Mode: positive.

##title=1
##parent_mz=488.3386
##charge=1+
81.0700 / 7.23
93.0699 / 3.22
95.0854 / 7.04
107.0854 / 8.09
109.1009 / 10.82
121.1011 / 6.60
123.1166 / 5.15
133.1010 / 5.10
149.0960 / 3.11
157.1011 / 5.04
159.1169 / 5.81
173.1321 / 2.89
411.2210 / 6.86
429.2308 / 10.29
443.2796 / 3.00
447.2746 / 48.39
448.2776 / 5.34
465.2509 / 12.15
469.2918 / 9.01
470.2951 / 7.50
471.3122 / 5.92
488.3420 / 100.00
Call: Mass differences fit NH3 to 471.3122. Fragments with one fitting formula: 173.1321 C13H17+, 159.1169 C12H15+, 157.1011 C12H13+, 149.0960 C10H13O+, 133.1010 C10H13+, 123.1166 C9H15+, 121.1011 C9H13+, 109.1009 C8H13+, 107.0854 C8H11+, 95.0854 C7H11+, 93.0699 C7H9+, 81.0700 C6H9+. Formula: undetermined. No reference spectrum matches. Eluted at 4.3 min.

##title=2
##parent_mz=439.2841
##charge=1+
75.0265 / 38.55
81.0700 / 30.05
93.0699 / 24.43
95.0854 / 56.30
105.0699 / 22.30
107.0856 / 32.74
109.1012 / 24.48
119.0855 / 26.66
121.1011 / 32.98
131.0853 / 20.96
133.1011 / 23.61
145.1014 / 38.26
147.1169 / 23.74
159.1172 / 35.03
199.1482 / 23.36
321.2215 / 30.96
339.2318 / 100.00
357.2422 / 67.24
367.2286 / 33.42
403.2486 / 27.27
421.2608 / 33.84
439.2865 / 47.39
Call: Ion formula probably C28H39O4+. Estimated probability 0.53. Eluted at 4.5 min.
Peaks: m/z 439.2865 precursor | m/z 357.2422 C23H33O3+ (C5H6O lost) | m/z 339.2318 C23H31O2+ (C5H8O2 lost) | m/z 321.2215 C23H29O+ (C5H10O3 lost) | m/z 199.1482 C15H19+ | m/z 159.1172 C12H15+ | m/z 147.1169 C11H15+ | m/z 145.1014 C11H13+ | m/z 133.1011 C10H13+ | m/z 131.0853 C10H11+ | m/z 121.1011 C9H13+ | m/z 119.0855 C9H11+ | m/z 109.1012 C8H13+ | m/z 107.0856 C8H11+ | m/z 105.0699 C8H9+ | m/z 95.0854 C7H11+ | m/z 93.0699 C7H9+ | m/z 81.0700 C6H9+

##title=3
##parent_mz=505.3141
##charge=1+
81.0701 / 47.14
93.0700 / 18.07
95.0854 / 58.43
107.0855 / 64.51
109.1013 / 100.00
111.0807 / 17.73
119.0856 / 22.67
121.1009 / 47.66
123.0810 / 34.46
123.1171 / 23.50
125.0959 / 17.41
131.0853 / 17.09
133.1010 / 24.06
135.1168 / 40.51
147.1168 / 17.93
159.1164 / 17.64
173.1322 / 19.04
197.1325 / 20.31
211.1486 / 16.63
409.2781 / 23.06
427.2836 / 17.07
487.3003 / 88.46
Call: Fragments with one fitting formula: 173.1322 C13H17+, 159.1164 C12H15+, 147.1168 C11H15+, 135.1168 C10H15+, 133.1010 C10H13+, 131.0853 C10H11+, 125.0959 C8H13O+, 123.1171 C9H15+, 123.0810 C8H11O+, 121.1009 C9H13+, 119.0856 C9H11+, 111.0807 C7H11O+, 109.1013 C8H13+, 107.0855 C8H11+, 95.0854 C7H11+, 93.0700 C7H9+, 81.0701 C6H9+. Formula: undetermined. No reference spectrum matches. Eluted at 4.7 min.

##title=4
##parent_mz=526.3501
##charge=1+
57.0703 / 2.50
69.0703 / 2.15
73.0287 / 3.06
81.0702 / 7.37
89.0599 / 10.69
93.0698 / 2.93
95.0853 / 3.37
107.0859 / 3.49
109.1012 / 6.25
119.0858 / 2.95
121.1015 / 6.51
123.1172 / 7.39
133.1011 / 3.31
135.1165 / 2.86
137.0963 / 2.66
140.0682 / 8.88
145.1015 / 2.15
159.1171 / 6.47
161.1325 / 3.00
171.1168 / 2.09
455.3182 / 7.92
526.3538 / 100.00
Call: Fragments with one fitting formula: 171.1168 C13H15+, 161.1325 C12H17+, 159.1171 C12H15+, 145.1015 C11H13+, 137.0963 C9H13O+, 135.1165 C10H15+, 133.1011 C10H13+, 123.1172 C9H15+, 121.1015 C9H13+, 119.0858 C9H11+, 109.1012 C8H13+, 107.0859 C8H11+, 95.0853 C7H11+, 93.0698 C7H9+, 89.0599 C4H9O2+, 81.0702 C6H9+, 73.0287 C3H5O2+, 69.0703 C5H9+, 57.0703 C4H9+. Commonly read as 89.0599 (polyethylene glycol unit), though other structures fit. Formula: undetermined. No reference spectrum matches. Eluted at 4.8 min.

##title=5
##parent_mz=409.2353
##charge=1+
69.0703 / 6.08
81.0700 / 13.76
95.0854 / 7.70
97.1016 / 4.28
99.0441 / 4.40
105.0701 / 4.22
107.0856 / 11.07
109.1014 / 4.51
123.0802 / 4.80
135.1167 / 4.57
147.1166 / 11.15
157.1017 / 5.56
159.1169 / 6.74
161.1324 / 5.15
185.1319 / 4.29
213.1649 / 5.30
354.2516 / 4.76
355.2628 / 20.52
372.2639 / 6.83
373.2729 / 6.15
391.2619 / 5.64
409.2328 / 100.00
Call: Likely formula C24H34O4 ([M+Na]+, ion C24H34NaO4+). Likely class: Steroids and steroid derivatives. Another ion of the same compound would help confirm this. Estimated probability 0.79. Eluted at 4.8 min.
Peaks: m/z 409.2328 precursor | m/z 185.1319 C14H17+ | m/z 161.1324 C12H17+ | m/z 159.1169 C12H15+ | m/z 157.1017 C12H13+ | m/z 147.1166 C11H15+ | m/z 135.1167 C10H15+ | m/z 123.0802 C8H11O+ | m/z 109.1014 C8H13+ | m/z 107.0856 C8H11+ | m/z 105.0701 C8H9+ | m/z 99.0441 C5H7O2+ | m/z 97.1016 C7H13+ | m/z 95.0854 C7H11+ | m/z 81.0700 C6H9+ | m/z 69.0703 C5H9+

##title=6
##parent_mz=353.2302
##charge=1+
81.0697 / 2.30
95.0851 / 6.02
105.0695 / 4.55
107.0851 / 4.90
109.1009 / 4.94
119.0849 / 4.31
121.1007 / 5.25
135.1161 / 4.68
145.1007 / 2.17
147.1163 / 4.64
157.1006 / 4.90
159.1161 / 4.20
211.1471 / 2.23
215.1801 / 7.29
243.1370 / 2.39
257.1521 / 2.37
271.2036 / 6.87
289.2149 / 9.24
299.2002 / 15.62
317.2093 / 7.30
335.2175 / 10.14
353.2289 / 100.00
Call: Mass differences fit 2 H2O to 317.2093, CH2O2 + H2O to 289.2149. Fragments with one fitting formula: 159.1161 C12H15+, 157.1006 C12H13+, 147.1163 C11H15+, 145.1007 C11H13+, 135.1161 C10H15+, 121.1007 C9H13+, 119.0849 C9H11+, 109.1009 C8H13+, 107.0851 C8H11+, 105.0695 C8H9+, 95.0851 C7H11+, 81.0697 C6H9+. Formula: undetermined. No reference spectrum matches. Eluted at 4.8 min.

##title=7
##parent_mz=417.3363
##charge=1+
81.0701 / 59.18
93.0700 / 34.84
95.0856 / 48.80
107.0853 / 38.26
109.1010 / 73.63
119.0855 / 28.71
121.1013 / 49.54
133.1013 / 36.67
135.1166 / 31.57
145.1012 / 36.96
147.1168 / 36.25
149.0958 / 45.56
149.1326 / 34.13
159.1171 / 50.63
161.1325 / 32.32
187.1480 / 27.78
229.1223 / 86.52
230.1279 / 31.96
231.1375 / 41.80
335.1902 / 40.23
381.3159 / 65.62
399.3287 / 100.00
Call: Composition C27H45O3+; not identified further. Likely class: Steroids and steroid derivatives. Estimated probability 1.00. Eluted at 4.8 min.
Peaks: m/z 381.3159 C27H41O+ (2 H2O lost) | m/z 231.1375 C15H19O2+ (C12H26O lost) | m/z 229.1223 C15H17O2+ (C12H28O lost) | m/z 187.1480 C14H19+ | m/z 161.1325 C12H17+ | m/z 159.1171 C12H15+ | m/z 149.1326 C11H17+ | m/z 149.0958 C10H13O+ | m/z 147.1168 C11H15+ | m/z 145.1012 C11H13+ | m/z 135.1166 C10H15+ | m/z 133.1013 C10H13+ | m/z 121.1013 C9H13+ | m/z 119.0855 C9H11+ | m/z 109.1010 C8H13+ | m/z 107.0853 C8H11+ | m/z 95.0856 C7H11+ | m/z 93.0700 C7H9+ | m/z 81.0701 C6H9+
Structure candidates for C27H44O3 [M+H]+, most likely first: Secalciferol, C=C1CCC(O)CC1=CC=C1CCCC2(C)C1CCC2C(C)CCC(O)C(C)(C)O, p=0.30 | C=C1CCC(O)CC1=CC=C1CCCC2(C)C1CCC2C(C)CCCC(C)(O)CO, p=0.13 | C=C1CCC(O)CC1=CC=C1CCCC2(C)C1CCC2C(C)CCCC(C)C(O)O, p=0.09 | epoxy-7alpha-hydroxycholesterol, CC(CCC1OC1(C)C)C1CCC2C3C(O)C=C4CC(O)CCC4(C)C3CCC12C, p=0.06 | 20S,24S-dihydroxycholecalciferol, C=C1CCC(O)CC1=CC=C1CCCC2(C)C1CCC2C(C)(O)CCC(O)C(C)C, p=0.04 | none of these, p=0.38

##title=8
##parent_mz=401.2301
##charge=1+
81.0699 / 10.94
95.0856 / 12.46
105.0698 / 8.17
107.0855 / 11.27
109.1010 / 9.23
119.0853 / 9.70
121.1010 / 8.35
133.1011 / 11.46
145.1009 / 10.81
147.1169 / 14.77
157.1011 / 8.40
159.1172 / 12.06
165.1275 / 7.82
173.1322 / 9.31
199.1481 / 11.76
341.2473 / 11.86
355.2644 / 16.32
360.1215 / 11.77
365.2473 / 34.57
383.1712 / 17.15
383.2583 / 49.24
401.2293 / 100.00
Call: Ion formula probably C22H34NaO5+. Another ion of the same compound would help confirm this. Estimated probability 0.60. Eluted at 4.8 min.
Peaks: m/z 401.2293 precursor | m/z 199.1481 C15H19+ | m/z 173.1322 C13H17+ | m/z 165.1275 C11H17O+ | m/z 159.1172 C12H15+ | m/z 157.1011 C12H13+ | m/z 147.1169 C11H15+ | m/z 145.1009 C11H13+ | m/z 133.1011 C10H13+ | m/z 121.1010 C9H13+ | m/z 119.0853 C9H11+ | m/z 109.1010 C8H13+ | m/z 107.0855 C8H11+ | m/z 105.0698 C8H9+ | m/z 95.0856 C7H11+ | m/z 81.0699 C6H9+

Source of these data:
Organism or sample type: Rattus norvegicus
MS platform: maXis
Study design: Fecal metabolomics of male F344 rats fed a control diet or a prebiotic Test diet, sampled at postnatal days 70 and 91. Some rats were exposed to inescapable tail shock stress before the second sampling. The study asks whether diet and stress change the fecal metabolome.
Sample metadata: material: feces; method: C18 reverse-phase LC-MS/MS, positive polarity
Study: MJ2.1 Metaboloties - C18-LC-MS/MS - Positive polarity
Tags: MJ2.1 metabolites
